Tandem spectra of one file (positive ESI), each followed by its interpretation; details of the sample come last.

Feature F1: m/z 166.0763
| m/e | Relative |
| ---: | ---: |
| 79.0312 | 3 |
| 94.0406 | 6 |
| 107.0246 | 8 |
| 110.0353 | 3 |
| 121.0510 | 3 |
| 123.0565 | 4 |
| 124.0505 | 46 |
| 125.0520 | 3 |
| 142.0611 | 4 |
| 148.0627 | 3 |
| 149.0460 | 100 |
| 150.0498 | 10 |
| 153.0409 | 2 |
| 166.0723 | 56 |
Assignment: Likely siloxane background ion. RT 19 s.

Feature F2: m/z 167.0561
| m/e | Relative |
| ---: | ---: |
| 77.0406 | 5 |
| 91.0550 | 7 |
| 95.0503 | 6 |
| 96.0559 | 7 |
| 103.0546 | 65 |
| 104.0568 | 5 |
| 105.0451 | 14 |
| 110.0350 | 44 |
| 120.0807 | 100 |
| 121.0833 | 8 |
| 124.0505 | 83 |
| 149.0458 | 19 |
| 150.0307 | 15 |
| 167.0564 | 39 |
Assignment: Fragments: 150.0307 C6H4N3O2+, 149.0458 C6H5N4O+, 124.0505 C5H6N3O+, 110.0350 C4H4N3O+. C6H7N4O2+; most likely C6H6N4O2 as [M+H]+. No structure assigned. RT 25 s.

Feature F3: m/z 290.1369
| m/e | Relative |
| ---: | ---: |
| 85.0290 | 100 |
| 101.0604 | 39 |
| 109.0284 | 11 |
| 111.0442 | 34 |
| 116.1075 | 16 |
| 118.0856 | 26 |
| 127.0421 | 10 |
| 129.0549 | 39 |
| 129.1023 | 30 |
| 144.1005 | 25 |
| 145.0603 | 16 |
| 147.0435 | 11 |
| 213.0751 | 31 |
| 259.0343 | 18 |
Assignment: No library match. No confident formula. By mass alone: 129.0549 C6H9O3+, 111.0442 C6H7O2+, 85.0290 C4H5O2+. RT 28 s.

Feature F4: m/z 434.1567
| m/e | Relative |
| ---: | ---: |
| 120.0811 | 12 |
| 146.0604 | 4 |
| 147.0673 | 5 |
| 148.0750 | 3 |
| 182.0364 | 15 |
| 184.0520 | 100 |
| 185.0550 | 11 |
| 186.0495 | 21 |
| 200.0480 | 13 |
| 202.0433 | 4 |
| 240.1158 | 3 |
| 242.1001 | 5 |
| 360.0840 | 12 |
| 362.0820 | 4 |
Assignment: Assigned ions: 360.0840 C15H19ClNO7+, 200.0480 C9H11ClNO2+, 184.0520 C9H11ClNO+, 182.0364 C9H9ClNO+, 146.0604 C9H8NO+, 120.0811 C8H10N+. Best ion formula, uncertain: C19H29ClNO8+. RT 37 s.

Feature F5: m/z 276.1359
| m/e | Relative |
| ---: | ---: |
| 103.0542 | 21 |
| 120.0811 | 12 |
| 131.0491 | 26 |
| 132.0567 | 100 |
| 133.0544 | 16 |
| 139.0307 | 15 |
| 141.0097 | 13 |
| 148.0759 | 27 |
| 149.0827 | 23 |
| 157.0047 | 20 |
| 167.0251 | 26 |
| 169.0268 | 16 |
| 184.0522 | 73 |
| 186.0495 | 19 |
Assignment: Reads as calcium adduct ion (CaC10H24N2O4+). RT 45 s.

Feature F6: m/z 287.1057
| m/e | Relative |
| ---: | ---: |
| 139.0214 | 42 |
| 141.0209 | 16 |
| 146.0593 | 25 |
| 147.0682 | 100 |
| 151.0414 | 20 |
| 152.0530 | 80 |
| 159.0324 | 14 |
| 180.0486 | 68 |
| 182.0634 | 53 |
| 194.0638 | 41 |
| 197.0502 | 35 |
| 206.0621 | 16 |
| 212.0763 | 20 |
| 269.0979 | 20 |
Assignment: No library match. No confident formula. RT 50 s.

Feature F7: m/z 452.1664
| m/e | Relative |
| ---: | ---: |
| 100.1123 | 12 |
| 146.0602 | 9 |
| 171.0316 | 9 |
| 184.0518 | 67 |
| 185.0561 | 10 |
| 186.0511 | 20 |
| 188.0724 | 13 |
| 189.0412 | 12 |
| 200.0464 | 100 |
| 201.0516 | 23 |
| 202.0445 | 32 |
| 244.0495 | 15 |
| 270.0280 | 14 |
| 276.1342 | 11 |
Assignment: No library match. No confident formula. Mass differences fit C6H8O6 to 276.1342. By mass alone: 100.1123 C6H14N+. RT 55 s.

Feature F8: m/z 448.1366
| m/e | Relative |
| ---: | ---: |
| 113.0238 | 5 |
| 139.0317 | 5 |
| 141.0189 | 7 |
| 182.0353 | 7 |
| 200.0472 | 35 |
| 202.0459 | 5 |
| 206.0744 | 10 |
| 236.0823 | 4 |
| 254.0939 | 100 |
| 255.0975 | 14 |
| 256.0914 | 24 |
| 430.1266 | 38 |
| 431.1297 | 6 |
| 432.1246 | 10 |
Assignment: Fragment formulas: 430.1266 C19H25ClNO8+, 254.0939 C13H17ClNO2+, 200.0472 C9H11ClNO2+, 141.0189 C6H5O4+. Best ion formula, uncertain: C19H27ClNO9+. RT 66 s.

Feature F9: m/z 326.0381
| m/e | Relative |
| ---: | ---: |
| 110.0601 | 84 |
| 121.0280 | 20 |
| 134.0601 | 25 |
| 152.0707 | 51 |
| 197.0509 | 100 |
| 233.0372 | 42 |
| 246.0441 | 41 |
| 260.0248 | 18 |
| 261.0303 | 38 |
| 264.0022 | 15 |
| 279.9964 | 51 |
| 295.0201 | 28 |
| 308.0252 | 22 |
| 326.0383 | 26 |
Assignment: C11H12N5O3S2+; most likely C11H11N5O3S2 as [M+H]+. No structure assigned. RT 76 s.
Ranked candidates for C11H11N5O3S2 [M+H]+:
  45% Urothion, CSc1c(C(O)CO)sc2nc3nc(N)[nH]c(=O)c3nc12
  55% not listed

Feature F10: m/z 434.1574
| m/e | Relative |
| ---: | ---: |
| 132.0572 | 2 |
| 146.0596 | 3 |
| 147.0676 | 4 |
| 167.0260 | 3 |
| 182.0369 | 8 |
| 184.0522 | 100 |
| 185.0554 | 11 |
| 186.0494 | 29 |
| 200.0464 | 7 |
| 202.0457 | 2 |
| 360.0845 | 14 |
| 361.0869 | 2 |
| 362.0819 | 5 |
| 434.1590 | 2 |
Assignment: Fragments: 360.0845 C15H19ClNO7+, 200.0464 C9H11ClNO2+, 184.0522 C9H11ClNO+, 182.0369 C9H9ClNO+. Best ion formula, uncertain: C19H29ClNO8+. RT 80 s.

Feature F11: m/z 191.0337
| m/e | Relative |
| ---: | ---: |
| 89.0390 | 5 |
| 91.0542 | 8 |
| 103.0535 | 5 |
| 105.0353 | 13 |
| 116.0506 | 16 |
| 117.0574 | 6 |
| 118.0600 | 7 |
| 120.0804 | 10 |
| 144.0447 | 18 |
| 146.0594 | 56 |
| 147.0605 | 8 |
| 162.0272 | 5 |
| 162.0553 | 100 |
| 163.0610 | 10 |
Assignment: Best ion formula, uncertain: C10H7O4+. Another ion of the same compound would help confirm this. Much of the strong signal is not assigned to this ion. RT 88 s.

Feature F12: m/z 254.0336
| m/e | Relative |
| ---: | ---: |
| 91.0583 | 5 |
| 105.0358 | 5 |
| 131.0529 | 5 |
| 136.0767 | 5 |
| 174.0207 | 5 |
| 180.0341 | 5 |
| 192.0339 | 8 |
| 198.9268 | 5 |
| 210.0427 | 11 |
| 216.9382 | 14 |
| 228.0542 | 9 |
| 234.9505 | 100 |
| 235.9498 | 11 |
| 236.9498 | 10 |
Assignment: Likely inorganic or metal-containing ion. RT 98 s.

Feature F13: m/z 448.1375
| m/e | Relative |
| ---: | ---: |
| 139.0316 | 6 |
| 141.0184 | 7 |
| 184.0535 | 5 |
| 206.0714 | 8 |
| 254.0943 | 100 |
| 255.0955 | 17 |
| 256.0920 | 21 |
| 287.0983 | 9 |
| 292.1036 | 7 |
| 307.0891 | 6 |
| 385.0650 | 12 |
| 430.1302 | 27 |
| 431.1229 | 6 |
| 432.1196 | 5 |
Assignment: Best ion formula, uncertain: C19H27ClNO9+. RT 100 s.

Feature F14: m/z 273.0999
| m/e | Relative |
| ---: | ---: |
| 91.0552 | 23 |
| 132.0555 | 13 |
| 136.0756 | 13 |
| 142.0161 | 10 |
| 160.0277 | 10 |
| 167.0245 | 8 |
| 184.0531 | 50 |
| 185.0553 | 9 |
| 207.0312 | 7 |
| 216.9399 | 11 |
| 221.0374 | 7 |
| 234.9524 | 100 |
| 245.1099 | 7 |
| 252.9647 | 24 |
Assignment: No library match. No confident formula. By mass alone: 136.0756 C8H10NO+, 132.0555 C7H6N3+. RT 115 s.

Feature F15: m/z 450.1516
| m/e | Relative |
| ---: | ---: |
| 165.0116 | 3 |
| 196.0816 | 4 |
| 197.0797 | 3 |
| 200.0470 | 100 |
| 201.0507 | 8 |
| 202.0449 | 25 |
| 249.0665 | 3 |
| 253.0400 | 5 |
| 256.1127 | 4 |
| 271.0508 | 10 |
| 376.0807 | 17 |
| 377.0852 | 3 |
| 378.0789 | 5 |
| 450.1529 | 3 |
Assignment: Best ion formula, uncertain: C19H29ClNO9+. Another ion of the same compound would help confirm this. RT 151 s.

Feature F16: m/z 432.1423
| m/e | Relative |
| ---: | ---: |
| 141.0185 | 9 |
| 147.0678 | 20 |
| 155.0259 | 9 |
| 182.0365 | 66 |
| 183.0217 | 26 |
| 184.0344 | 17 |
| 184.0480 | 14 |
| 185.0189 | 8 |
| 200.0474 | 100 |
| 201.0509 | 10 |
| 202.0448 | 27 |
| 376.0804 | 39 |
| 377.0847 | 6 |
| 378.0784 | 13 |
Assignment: C19H27ClNO8+; most likely C19H26ClNO8 as [M+H]+. No structure assigned. RT 153 s.
Ranked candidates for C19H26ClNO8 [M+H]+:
  17% CC(NC(C)(C)C)C(=O)c1ccc(OC2OC(C(=O)O)C(O)C(O)C2O)c(Cl)c1
  83% not listed

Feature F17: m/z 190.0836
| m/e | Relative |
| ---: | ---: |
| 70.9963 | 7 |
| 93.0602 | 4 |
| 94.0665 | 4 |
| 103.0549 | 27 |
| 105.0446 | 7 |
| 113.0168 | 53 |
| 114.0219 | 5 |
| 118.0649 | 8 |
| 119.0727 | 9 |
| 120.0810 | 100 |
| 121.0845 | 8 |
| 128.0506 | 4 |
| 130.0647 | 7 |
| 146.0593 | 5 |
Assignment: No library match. No confident formula. By mass alone: 120.0810 C8H10N+, 118.0649 C8H8N+. RT 155 s.

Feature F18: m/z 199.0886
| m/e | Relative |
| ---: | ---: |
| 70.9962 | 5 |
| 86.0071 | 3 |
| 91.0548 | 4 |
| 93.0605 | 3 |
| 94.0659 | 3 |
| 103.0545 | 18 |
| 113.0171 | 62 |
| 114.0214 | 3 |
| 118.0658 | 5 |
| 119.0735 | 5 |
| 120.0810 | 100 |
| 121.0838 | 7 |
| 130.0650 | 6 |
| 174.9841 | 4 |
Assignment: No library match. No confident formula. By mass alone: 120.0810 C8H10N+, 103.0545 C8H7+. RT 157 s.

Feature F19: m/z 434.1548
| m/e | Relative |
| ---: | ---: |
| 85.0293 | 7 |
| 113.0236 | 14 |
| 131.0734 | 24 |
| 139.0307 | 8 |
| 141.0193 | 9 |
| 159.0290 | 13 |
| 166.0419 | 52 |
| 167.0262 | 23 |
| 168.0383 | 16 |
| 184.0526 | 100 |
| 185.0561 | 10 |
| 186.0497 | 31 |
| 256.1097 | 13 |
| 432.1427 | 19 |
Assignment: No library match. No confident formula. By mass alone: 159.0290 C6H7O5+, 113.0236 C5H5O3+. RT 162 s.

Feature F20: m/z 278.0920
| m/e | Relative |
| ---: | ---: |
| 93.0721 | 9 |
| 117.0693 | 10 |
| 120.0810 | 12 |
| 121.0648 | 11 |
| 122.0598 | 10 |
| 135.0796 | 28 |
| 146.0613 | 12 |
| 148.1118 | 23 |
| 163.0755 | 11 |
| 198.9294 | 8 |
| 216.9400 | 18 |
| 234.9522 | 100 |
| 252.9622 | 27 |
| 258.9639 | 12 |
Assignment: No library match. No confident formula. By mass alone: 148.1118 C10H14N+, 121.0648 C8H9O+, 120.0810 C8H10N+. RT 162 s.

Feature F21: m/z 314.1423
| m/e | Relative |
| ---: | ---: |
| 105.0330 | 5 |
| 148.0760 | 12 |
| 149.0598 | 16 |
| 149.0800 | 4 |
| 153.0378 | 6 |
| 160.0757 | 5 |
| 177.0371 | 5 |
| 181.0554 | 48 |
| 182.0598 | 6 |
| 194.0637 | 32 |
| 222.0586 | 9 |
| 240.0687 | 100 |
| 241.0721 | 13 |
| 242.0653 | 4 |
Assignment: C15H24NO4S+; most likely C15H23NO4S as [M+H]+. No structure assigned. RT 165 s.

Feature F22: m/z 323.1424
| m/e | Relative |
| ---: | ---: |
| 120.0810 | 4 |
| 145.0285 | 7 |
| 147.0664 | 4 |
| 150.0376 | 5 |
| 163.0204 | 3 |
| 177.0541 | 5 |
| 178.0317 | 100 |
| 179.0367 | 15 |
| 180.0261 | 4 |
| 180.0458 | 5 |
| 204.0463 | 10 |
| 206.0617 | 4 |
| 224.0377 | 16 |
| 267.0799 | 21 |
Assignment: C16H23N2O3S+; most likely C16H22N2O3S as [M+H]+. No structure assigned. RT 167 s.

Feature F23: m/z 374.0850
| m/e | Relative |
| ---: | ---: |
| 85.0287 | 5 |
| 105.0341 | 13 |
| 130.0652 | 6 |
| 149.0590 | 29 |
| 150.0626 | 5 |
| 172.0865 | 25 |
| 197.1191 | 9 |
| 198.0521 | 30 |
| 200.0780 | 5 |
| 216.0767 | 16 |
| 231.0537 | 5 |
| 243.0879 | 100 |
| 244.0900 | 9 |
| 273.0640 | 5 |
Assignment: C16H17NNaO8+; most likely C16H17NO8 as [M+Na]+. No structure assigned. Another ion of the same compound would help confirm this. RT 168 s.

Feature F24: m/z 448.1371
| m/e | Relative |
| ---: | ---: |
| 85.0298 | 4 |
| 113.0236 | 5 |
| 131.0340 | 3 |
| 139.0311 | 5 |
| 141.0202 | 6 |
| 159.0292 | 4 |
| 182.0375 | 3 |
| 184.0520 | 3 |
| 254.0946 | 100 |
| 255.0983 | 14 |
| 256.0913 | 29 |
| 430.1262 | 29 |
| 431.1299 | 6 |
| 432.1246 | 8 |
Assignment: Best ion formula, uncertain: C19H27ClNO9+. RT 169 s.

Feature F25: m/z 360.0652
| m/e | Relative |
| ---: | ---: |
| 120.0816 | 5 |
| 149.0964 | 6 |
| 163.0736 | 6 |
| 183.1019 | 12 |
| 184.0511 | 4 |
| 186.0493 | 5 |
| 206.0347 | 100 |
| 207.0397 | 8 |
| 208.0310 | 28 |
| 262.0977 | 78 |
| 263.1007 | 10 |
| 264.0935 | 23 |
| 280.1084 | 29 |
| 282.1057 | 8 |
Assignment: C13H20ClNNaO5S+; most likely C13H20ClNO5S as [M+Na]+. No structure assigned. Another ion of the same compound would help confirm this. RT 178 s.

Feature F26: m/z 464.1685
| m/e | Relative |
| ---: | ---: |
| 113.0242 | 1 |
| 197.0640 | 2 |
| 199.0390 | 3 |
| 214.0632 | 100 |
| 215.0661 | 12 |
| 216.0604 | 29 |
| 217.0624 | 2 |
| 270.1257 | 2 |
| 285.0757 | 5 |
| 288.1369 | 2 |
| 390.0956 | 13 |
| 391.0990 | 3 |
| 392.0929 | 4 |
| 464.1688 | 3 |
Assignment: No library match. Formula candidates: C24H25F3NO5+ (score 0.23, explains 88%). RT 179 s.

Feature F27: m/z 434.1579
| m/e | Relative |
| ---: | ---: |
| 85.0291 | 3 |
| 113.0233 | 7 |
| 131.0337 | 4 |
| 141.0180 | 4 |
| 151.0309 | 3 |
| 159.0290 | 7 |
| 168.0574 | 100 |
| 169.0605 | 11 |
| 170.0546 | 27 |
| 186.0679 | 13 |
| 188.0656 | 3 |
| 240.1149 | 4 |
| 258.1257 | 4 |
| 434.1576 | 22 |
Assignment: C19H29ClNO8+; most likely C19H28ClNO8 as [M+H]+. No structure assigned. RT 184 s.

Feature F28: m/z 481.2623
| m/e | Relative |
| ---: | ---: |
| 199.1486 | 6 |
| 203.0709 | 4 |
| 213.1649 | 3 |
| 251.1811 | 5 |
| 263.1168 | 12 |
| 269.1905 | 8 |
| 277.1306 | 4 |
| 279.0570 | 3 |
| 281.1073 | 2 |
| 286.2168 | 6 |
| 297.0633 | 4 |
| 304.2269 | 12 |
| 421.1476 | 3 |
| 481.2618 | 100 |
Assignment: Best ion formula, uncertain: C20H42NaO11+. Another ion of the same compound would help confirm this. RT 186 s.

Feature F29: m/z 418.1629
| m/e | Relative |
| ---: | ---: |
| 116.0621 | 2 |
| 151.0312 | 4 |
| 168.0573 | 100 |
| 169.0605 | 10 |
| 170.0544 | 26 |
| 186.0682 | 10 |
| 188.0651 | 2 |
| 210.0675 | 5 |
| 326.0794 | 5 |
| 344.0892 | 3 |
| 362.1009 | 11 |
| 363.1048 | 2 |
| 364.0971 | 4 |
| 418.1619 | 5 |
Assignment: [M+H]+ of C19H28ClNO7; probably CC(NC(C)(C)C)C(OC1OC(C(=O)O)C(O)C(O)C1O)c1cccc(Cl)c1 or a near isomer. RT 187 s.
Ranked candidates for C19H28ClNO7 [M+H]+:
  74% CC(NC(C)(C)C)C(OC1OC(C(=O)O)C(O)C(O)C1O)c1cccc(Cl)c1
  5% CC(C(O)c1cccc(Cl)c1)N(C1OC(C(=O)O)C(O)C(O)C1O)C(C)(C)C
  21% not listed

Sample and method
Sample origin: Homo sapiens
Instrument: impact
Material: Urine
Clinical group: non-type 1 diabetes
Method: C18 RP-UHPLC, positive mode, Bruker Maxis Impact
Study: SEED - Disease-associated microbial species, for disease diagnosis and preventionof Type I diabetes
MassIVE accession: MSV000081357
